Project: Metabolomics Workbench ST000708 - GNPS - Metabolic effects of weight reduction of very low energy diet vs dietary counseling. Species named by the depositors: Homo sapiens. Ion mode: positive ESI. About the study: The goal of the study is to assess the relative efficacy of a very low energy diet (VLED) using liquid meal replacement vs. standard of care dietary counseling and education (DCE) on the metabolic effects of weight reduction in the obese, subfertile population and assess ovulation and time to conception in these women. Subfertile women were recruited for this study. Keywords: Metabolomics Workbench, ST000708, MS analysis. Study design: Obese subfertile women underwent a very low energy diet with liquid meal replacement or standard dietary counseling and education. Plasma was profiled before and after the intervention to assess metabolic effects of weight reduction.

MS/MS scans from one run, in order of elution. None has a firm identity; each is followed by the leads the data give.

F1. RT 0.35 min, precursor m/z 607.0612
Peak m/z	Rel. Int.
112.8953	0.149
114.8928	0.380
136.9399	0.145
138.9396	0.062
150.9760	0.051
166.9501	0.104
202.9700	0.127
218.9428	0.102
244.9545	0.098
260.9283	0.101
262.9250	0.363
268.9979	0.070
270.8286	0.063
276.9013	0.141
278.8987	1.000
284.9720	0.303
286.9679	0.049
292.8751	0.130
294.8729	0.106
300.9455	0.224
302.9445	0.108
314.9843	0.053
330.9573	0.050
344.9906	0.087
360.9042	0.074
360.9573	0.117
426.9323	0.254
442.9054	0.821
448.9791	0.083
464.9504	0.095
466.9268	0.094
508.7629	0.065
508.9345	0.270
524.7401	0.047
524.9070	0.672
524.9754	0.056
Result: Reads as inorganic or metal-containing ion.

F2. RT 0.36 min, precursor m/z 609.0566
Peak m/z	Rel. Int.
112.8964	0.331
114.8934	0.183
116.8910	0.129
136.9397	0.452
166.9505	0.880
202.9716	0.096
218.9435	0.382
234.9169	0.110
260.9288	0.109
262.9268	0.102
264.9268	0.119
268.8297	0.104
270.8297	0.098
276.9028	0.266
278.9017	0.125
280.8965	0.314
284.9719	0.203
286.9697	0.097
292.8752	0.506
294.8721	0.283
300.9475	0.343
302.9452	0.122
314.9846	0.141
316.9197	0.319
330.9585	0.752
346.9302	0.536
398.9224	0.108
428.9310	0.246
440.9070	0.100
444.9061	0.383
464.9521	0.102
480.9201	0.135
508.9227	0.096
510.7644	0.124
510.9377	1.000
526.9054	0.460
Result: Reads as inorganic or metal-containing ion.

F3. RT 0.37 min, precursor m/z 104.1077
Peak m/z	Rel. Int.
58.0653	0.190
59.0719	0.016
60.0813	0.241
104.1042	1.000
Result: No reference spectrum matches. Tentative formulas, best first: C5H14NO+ (score 0.35, explains 88%). Precursor loses C2H6O to 58.0653. Low-mass fragments fit 60.0813 C3H10N+, 58.0653 C3H8N+.

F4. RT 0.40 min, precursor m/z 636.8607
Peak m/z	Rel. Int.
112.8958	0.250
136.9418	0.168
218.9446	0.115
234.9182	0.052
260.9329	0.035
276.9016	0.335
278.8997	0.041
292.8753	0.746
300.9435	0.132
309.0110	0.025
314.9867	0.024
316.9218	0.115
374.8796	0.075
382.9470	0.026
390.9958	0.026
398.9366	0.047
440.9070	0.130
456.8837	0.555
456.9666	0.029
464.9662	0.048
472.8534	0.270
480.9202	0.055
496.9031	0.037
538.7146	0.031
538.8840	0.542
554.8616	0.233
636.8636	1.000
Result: Reads as inorganic or metal-containing ion.

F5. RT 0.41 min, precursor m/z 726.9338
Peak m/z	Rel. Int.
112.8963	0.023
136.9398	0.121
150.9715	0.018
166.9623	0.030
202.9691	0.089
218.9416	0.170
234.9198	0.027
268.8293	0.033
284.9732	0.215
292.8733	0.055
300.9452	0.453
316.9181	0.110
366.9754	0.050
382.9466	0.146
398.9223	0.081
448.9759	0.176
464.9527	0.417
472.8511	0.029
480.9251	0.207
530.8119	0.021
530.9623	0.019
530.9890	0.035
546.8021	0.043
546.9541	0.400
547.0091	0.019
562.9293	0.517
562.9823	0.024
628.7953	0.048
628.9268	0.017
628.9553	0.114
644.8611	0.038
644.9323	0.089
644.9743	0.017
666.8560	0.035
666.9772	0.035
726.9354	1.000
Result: Likely salt cluster ion: C14H24O18PNa6K2+.

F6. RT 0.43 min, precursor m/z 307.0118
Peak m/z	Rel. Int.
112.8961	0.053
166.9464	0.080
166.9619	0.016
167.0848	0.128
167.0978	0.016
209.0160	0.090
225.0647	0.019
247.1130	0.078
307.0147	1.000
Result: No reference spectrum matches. Tentative formulas, best first: C14H12ClN2S2+ (score 0.69, explains 58%). The first would be C14H11ClN2S2 as [M+H]+.

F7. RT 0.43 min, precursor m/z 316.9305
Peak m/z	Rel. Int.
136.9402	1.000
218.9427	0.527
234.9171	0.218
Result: Reads as inorganic or metal-containing ion.

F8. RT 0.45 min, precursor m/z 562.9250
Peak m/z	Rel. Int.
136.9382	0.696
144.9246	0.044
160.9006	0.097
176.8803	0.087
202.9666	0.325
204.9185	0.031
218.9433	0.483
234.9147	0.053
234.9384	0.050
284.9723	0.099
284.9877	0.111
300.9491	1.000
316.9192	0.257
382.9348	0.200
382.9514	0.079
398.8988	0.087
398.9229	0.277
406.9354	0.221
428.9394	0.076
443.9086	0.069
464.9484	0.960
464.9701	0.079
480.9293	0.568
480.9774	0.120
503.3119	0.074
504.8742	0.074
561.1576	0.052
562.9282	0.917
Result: Reads as inorganic or metal-containing ion.

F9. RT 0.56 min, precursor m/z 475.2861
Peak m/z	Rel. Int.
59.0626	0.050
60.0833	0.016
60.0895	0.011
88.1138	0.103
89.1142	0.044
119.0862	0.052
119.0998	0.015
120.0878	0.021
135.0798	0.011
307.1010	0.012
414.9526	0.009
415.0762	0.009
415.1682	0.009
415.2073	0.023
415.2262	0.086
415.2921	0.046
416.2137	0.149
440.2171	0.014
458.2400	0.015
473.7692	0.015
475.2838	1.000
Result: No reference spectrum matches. No confident formula. Precursor loses C3H9N to 416.2137. Low-mass fragments fit 119.0862 C9H11+.

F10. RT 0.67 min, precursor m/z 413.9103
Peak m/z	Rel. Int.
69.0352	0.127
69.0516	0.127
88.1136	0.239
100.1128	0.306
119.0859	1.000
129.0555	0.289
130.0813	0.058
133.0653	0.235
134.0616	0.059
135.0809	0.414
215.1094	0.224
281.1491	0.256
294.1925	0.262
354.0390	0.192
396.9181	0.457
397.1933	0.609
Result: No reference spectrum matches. No confident formula. Low-mass fragments fit 129.0555 C6H9O3+, 119.0859 C9H11+, 100.1128 C6H14N+.

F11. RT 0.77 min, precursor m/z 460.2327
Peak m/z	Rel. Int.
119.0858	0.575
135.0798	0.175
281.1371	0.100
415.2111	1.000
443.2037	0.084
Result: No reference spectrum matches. Tentative formulas, best first: C25H34NO7+ (score 0.69, explains 85%); C23H35NNaO7+ (score 0.13, explains 92%). The first would be C25H30O7 as [M+NH4]+. Assuming C25H34NO7+: peaks explained: 443.2037 C25H31O7+, 415.2111 C24H31O6+, 281.1371 C15H21O5+, 135.0798 C9H11O+, 119.0858 C9H11+. Precursor loses CH3NO to 415.2111.

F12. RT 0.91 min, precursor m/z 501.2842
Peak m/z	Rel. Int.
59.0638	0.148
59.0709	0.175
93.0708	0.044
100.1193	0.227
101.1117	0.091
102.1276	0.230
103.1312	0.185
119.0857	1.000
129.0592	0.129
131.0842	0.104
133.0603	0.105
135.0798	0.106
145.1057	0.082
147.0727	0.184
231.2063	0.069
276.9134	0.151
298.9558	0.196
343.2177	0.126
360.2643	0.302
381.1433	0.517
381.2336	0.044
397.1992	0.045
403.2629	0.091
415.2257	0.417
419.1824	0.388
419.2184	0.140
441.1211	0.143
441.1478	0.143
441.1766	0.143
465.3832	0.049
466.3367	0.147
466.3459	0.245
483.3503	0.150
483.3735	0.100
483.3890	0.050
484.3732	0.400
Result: Tentative composition C29H41O7+.

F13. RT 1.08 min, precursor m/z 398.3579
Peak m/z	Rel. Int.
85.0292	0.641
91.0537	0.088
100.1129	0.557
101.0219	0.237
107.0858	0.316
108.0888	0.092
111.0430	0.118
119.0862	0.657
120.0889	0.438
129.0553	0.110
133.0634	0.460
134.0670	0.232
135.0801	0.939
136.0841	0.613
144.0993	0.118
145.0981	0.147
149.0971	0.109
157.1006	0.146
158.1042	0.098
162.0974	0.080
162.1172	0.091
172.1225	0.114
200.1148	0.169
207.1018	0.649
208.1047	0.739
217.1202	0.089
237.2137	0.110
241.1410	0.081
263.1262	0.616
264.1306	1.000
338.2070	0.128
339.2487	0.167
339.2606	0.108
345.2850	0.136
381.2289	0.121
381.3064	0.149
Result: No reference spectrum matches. No confident formula. Low-mass fragments fit 157.1006 C12H13+, 149.0971 C10H13O+, 129.0553 C6H9O3+, 119.0862 C9H11+, 107.0858 C8H11+, 100.1129 C6H14N+, 91.0537 C7H7+, 85.0292 C4H5O2+.

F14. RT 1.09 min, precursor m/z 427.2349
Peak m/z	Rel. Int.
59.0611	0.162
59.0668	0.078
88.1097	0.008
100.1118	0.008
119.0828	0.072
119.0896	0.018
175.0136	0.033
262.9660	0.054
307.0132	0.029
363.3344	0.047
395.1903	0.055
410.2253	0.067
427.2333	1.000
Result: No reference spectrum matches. No confident formula. Low-mass fragments fit 100.1118 C6H14N+, 59.0611 C2H7N2+.

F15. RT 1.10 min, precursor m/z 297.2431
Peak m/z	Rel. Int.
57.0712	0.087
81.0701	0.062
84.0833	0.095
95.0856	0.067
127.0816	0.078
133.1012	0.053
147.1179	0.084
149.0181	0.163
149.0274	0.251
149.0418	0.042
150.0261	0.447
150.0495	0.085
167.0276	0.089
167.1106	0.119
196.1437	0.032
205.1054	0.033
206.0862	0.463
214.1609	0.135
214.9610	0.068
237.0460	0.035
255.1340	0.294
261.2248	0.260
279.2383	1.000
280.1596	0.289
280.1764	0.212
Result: Ion C18H33O3+, likely [M+H]+ of C18H32O3; structure open. Some main peaks are unassigned, so the spectrum may be mixed.

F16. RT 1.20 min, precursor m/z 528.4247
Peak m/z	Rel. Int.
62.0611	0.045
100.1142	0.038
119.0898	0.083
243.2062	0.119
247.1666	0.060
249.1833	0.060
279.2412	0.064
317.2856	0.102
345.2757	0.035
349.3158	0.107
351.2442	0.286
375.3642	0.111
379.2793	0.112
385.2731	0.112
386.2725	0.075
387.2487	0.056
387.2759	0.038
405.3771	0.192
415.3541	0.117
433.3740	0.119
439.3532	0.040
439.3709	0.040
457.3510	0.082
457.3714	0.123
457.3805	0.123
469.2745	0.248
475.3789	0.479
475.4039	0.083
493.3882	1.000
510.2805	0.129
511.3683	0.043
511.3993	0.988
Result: Tentative composition C30H58NO6+.
Fragment ions: m/z 62.0611 C2H8NO+; m/z 249.1833 C16H25O2+; m/z 375.3642 C26H47O+; m/z 415.3541 C28H47O2+; m/z 457.3510 C26H49O6+ loss of C4H9N; m/z 475.3789 C30H51O4+ loss of 2 H2O + NH3; m/z 493.3882 C30H53O5+ loss of H2O + NH3; m/z 511.3993 C30H55O6+ loss of NH3
